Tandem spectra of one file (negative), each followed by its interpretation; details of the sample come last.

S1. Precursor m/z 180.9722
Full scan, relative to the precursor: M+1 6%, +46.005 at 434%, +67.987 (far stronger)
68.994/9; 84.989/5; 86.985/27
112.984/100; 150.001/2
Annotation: Likely inorganic or metal-containing ion. (p = 0.80). Observed at 36.9 min. Collision energy 21.5.

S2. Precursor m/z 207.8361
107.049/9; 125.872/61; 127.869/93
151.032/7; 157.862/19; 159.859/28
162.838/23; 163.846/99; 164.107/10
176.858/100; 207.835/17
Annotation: Likely inorganic or metal-containing ion. (p = 0.80) The spectrum may be mixed. Observed at 36.9 min. Collision energy 21.5.

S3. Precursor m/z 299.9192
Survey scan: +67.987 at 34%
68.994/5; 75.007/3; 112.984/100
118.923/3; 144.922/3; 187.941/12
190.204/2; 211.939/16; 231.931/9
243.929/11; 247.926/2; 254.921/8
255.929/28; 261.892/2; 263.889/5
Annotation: Likely inorganic or metal-containing ion. (p = 0.80). Observed at 37.0 min. Collision energy 21.5.

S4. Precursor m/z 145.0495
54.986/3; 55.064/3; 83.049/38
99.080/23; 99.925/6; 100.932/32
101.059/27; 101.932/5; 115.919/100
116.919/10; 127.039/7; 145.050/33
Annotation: Likely inorganic or metal-containing ion. A better scan would help confirm this. (p = 0.78) The spectrum may be mixed. Observed at 36.9 min. Collision energy 21.5.

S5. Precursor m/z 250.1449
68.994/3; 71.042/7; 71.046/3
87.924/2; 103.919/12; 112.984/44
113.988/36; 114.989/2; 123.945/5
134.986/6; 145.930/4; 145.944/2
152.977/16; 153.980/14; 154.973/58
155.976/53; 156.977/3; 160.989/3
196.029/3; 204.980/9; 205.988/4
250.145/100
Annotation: Likely inorganic or metal-containing ion. (p = 0.80) The spectrum may be mixed. Observed at 37.0 min. Collision energy 21.5.

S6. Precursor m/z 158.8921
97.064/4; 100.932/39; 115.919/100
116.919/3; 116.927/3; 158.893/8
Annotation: Likely inorganic or metal-containing ion. (p = 0.80) The spectrum may be mixed. Observed at 37.0 min. Collision energy 21.5.

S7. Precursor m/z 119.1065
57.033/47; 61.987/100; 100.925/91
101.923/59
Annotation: Likely inorganic or metal-containing ion. A better scan would help confirm this. (p = 0.78) The spectrum may be mixed. Observed at 36.9 min. Collision energy 21.5.

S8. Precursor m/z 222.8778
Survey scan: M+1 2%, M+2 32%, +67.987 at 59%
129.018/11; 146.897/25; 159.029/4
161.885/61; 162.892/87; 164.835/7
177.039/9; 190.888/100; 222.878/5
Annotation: Likely inorganic or metal-containing ion. (p = 0.80). Observed at 36.9 min. Collision energy 21.5.

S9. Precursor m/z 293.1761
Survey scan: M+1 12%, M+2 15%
71.012/9; 71.053/2; 112.984/15
145.848/2; 157.011/3; 166.891/9
180.990/2; 220.147/8; 221.154/65 (C14H21O2- (C3H4O2 lost))
236.105/100 (C13H16O4-•); 236.129/4; 249.186/2
260.878/71; 293.177/44 (C17H25O4- (precursor))
Annotation: C17H25O4-; most likely C17H26O4 as [M-H]-. No structure assigned. A better scan would help confirm this. (p = 0.86). Observed at 37.0 min. Collision energy 21.5.

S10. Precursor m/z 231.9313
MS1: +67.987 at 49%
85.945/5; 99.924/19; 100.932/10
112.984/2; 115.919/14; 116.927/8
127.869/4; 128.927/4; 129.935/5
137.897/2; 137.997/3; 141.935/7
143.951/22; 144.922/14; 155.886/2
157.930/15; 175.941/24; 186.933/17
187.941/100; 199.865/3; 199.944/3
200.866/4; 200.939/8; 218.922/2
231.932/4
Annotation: Likely inorganic or metal-containing ion. (p = 0.80). Observed at 36.9 min. Collision energy 21.5.

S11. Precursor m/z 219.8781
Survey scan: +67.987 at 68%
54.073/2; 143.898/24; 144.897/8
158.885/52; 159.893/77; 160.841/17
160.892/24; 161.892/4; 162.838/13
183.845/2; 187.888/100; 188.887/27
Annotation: Likely inorganic or metal-containing ion. (p = 0.80). Observed at 36.9 min. Collision energy 21.5.

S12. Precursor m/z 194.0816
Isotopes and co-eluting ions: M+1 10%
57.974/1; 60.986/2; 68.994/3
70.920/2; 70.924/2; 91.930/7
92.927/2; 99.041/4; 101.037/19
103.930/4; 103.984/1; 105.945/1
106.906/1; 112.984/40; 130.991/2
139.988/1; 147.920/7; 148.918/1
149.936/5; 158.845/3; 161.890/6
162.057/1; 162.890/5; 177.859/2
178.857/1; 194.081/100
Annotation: Likely inorganic or metal-containing ion. A better scan would help confirm this. (p = 0.78). Observed at 36.9 min. Collision energy 21.5.

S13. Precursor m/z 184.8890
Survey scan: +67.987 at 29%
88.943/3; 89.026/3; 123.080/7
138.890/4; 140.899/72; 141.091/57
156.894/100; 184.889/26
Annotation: Mass differences fit CO to 156.894, CO2 to 140.899. Observed at 36.9 min. Collision energy 21.5.

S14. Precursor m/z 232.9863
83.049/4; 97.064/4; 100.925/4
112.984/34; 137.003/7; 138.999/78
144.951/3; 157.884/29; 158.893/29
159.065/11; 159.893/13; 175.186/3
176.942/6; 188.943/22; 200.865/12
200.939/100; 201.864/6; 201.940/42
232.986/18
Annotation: Likely inorganic or metal-containing ion. (p = 0.80) The spectrum may be mixed. Observed at 36.9 min. Collision energy 21.5.

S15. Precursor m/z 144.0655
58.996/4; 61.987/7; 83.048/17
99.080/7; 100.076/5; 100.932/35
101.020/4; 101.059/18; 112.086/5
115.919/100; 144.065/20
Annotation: Likely inorganic or metal-containing ion. (p = 0.80). Observed at 37.0 min. Collision energy 21.5.

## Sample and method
Sample origin: Solanum lycopersicum
Mass spectrometer: Thermo Q Exactive Plus Orbitrap
Study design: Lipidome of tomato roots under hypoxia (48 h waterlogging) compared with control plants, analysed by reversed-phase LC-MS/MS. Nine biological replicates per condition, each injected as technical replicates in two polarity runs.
Method: C30 reversed phase, negative mode
Strain: Moneymaker
Material: roots
Treatment: control (no waterlogging)
Extract: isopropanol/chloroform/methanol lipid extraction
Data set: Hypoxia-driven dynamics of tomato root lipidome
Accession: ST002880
